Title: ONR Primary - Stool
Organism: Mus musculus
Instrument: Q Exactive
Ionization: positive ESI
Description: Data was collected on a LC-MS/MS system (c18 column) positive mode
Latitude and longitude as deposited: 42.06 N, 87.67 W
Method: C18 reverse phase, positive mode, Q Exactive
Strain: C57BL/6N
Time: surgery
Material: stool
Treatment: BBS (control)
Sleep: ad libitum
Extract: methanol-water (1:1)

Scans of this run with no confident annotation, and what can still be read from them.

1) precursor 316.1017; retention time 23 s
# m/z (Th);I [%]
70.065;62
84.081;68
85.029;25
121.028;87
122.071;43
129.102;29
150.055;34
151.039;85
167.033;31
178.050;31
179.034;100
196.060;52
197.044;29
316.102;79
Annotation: Best ion formula, uncertain: C13H18NO8+. Confidence 0.76.
Ranked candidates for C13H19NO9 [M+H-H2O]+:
- 12% 5-N-Acetyl-9-O-acetyl-2-deoxy-2,3-didehydro-neuraminic acid, CC(=O)NC1C(O)C=C(C(=O)O)OC1C(O)C(O)COC(C)=O
- 88% other
Peaks:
- 316.102 C13H18NO8+ (precursor)
- 197.044 C9H9O5+
- 196.060 C9H10NO4+
- 179.034 C9H7O4+
- 178.050 C9H8NO3+
- 167.033 C8H7O4+
- 151.039 C8H7O3+
- 150.055 C8H8NO2+
- 121.028 C7H5O2+
- 85.029 C4H5O2+
- 84.081 C5H10N+
- 70.065 C4H8N+

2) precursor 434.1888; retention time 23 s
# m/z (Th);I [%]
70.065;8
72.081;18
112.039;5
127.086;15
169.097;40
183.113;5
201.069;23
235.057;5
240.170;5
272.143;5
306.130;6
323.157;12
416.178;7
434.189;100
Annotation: Likely formula C17H31N5O4S2 ([M+H]+, ion C17H32N5O4S2+). Confidence 0.87.
Peaks:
- 434.189 C17H32N5O4S2+ (precursor)
- 416.178 C17H30N5O3S2+ loss of H2O
- 323.157 C12H27N4O2S2+
- 306.130 C12H24N3O2S2+
- 272.143 C12H22N3O2S+
- 240.170 C12H22N3O2+
- 183.113 C9H15N2O2+
- 169.097 C8H13N2O2+
- 127.086 C6H11N2O+
- 112.039 C5H6NO2+
- 72.081 C4H10N+
- 70.065 C4H8N+

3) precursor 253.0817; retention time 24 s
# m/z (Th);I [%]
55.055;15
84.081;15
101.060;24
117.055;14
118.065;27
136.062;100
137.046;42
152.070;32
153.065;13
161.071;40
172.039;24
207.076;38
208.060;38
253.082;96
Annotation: Ion formula C11H13N2O5+; adduct and structure open. A better scan would help confirm this. Confidence 0.92.
Peaks:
- 253.082 C11H13N2O5+ (precursor)
- 208.060 C10H10NO4+ loss of CH3NO
- 207.076 C10H11N2O3+ loss of CH2O2
- 172.039 C10H6NO2+ loss of CH7NO3
- 161.071 C9H9N2O+ loss of C2H4O4
- 152.070 C8H10NO2+
- 118.065 C8H8N+
- 117.055 C5H9O3+
- 101.060 C5H9O2+
- 84.081 C5H10N+
- 55.055 C4H7+

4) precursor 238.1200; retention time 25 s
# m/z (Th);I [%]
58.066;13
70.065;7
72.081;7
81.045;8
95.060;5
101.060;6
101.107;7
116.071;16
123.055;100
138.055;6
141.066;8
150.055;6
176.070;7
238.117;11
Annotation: Small ions: 141.066 C6H9N2O2+, 138.055 C7H8NO2+, 123.055 C6H7N2O+, 116.071 C5H10NO2+, 101.107 C5H13N2+, 101.060 C5H9O2+, 95.060 C5H7N2+, 81.045 C4H5N2+, 72.081 C4H10N+, 70.065 C4H8N+, 58.066 C3H8N+. No formula scored well. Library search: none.

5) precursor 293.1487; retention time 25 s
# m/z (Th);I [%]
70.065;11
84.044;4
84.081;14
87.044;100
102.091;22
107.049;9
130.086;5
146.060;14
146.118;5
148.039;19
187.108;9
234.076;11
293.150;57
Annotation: Likely formula C15H21N2O4 ([M]+, ion C15H21N2O4+). Confidence 0.84.
Ranked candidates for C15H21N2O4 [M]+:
- 23% C[N+](C)(C)CCOC(=O)CC1(O)C(=O)Nc2ccccc21 (in silico)
- 77% other
Peaks:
- 293.150 C15H21N2O4+ (precursor)
- 234.076 C12H12NO4+ loss of C3H9N
- 187.108 C8H15N2O3+
- 148.039 C8H6NO2+
- 146.118 C7H16NO2+
- 146.060 C9H8NO+
- 130.086 C6H12NO2+
- 107.049 C7H7O+
- 102.091 C5H12NO+
- 87.044 C4H7O2+
- 84.081 C5H10N+
- 84.044 C4H6NO+
- 70.065 C4H8N+

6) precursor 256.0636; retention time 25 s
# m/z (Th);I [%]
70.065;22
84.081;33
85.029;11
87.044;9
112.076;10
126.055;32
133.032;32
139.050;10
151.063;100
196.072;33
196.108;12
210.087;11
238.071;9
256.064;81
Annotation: Best ion formula, uncertain: C11H14NO4S+. This spectrum alone may not be enough to confirm it. Confidence 0.66.
Peaks:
- 256.064 C11H14NO4S+ (precursor)
- 196.072 C10H12O4+•
- 151.063 C8H9NO2+•
- 133.032 C5H9O2S+
- 126.055 C6H8NO2+
- 112.076 C6H10NO+
- 87.044 C4H7O2+
- 85.029 C4H5O2+
- 84.081 C5H10N+
- 70.065 C4H8N+

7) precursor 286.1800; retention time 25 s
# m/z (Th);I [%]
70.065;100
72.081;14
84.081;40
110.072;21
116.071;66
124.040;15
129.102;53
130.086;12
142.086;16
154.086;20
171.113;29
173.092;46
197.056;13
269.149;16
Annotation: Small ions: 154.086 C8H12NO2+, 142.086 C7H12NO2+, 130.086 C6H12NO2+, 124.040 C6H6NO2+, 116.071 C5H10NO2+, 84.081 C5H10N+, 72.081 C4H10N+, 70.065 C4H8N+. Possible markers: 84.081 (lysine or pipecolate immonium), 70.065 (proline immonium). No formula scored well. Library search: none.

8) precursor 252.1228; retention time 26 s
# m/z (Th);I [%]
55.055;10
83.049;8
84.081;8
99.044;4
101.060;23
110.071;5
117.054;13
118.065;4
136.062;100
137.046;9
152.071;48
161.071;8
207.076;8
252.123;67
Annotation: Ion formula C13H18NO4+; adduct and structure open.

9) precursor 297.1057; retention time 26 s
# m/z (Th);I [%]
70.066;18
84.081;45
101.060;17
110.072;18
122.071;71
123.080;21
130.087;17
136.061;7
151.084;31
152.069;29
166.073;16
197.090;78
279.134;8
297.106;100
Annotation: Likely formula C11H18N2O6 ([M+Na]+, ion C11H18N2NaO6+). Confidence 0.84.
Ranked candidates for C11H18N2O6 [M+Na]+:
- 11% CC(=O)NCCCC(NC(=O)CCC(=O)O)C(=O)O (in silico)
- 89% other
Peaks:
- 297.106 C11H18N2NaO6+ (precursor)
- 197.090 C7H14N2NaO3+
- 166.073 C8H10N2O2+•
- 151.084 C6H12N2NaO+
- 130.087 C6H12NO2+
- 123.080 C8H11O+
- 101.060 C5H9O2+
- 84.081 C5H10N+
- 70.066 C4H8N+

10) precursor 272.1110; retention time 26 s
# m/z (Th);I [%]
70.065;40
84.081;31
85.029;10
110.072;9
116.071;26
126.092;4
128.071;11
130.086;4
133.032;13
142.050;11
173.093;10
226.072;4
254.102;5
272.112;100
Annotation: Small ions: 130.086 C6H12NO2+, 128.071 C6H10NO2+, 116.071 C5H10NO2+, 85.029 C4H5O2+, 84.081 C5H10N+, 70.065 C4H8N+. Possible markers: 84.081 (lysine or pipecolate immonium), 70.065 (proline immonium). No formula scored well. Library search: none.

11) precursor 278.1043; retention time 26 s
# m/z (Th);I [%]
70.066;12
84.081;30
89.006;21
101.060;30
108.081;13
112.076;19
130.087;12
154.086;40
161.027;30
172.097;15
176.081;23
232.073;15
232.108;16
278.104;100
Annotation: Best ion formula, uncertain: C11H20NO5S+. Confidence 0.70.
Peaks:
- 278.104 C11H20NO5S+ (precursor)
- 172.097 C8H14NO3+
- 161.027 C6H9O3S+
- 154.086 C8H12NO2+
- 130.087 C6H12NO2+
- 112.076 C6H10NO+
- 108.081 C7H10N+
- 101.060 C5H9O2+
- 89.006 C3H5OS+
- 84.081 C5H10N+
- 70.066 C4H8N+

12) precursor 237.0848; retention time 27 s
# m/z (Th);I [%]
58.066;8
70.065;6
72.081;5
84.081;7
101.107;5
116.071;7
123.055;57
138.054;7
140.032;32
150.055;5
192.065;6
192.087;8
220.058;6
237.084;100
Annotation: Best ion formula, uncertain: C9H14N2NaO4+. Confidence 0.74.
Peaks:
- 237.084 C9H14N2NaO4+ (precursor)
- 220.058 C9H11NNaO4+ loss of NH3
- 150.055 C8H8NO2+ loss of CH6NNaO2
- 140.032 C4H7NNaO3+ loss of C5H7NO
- 138.054 C7H8NO2+ loss of C2H6NNaO2
- 123.055 C6H7N2O+
- 116.071 C5H10NO2+
- 101.107 C5H13N2+
- 84.081 C5H10N+
- 72.081 C4H10N+
- 70.065 C4H8N+
- 58.066 C3H8N+

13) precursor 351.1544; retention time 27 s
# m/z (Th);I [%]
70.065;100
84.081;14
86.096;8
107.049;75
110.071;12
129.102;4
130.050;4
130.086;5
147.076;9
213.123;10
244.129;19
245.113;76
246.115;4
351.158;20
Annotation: Best ion formula, uncertain: C17H23N2O6+. Another ion of the same compound would help confirm this. Confidence 0.50.
Peaks:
- 351.158 C17H23N2O6+ (precursor)
- 245.113 C10H17N2O5+
- 213.123 C10H17N2O3+
- 147.076 C5H11N2O3+
- 130.086 C6H12NO2+
- 130.050 C5H8NO3+
- 107.049 C7H7O+
- 86.096 C5H12N+
- 84.081 C5H10N+
- 70.065 C4H8N+

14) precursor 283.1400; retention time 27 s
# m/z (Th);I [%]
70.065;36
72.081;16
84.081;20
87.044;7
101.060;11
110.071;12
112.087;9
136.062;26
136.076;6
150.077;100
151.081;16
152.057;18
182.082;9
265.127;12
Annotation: Small ions: 150.077 C6H8N5+, 136.076 C8H10NO+, 136.062 C5H6N5+, 112.087 C5H10N3+, 110.071 C5H8N3+, 101.060 C5H9O2+, 87.044 C4H7O2+, 84.081 C5H10N+, 72.081 C4H10N+, 70.065 C4H8N+. Possible markers: 136.062 (protonated adenine), 84.081 (lysine or pipecolate immonium), 70.065 (proline immonium). No formula scored well. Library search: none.

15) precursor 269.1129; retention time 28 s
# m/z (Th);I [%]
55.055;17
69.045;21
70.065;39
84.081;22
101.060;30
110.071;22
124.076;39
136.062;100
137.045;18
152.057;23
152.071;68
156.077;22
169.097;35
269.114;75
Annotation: Likely formula C12H16N2O5 ([M+H]+, ion C12H17N2O5+). Confidence 0.73.
Peaks:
- 269.114 C12H17N2O5+ (precursor)
- 169.097 C8H13N2O2+
- 152.071 C8H10NO2+
- 152.057 C7H8N2O2+•
- 137.045 C4H9O5+
- 124.076 C7H10NO+
- 101.060 C5H9O2+
- 84.081 C5H10N+
- 70.065 C4H8N+
- 69.045 C3H5N2+
- 55.055 C4H7+
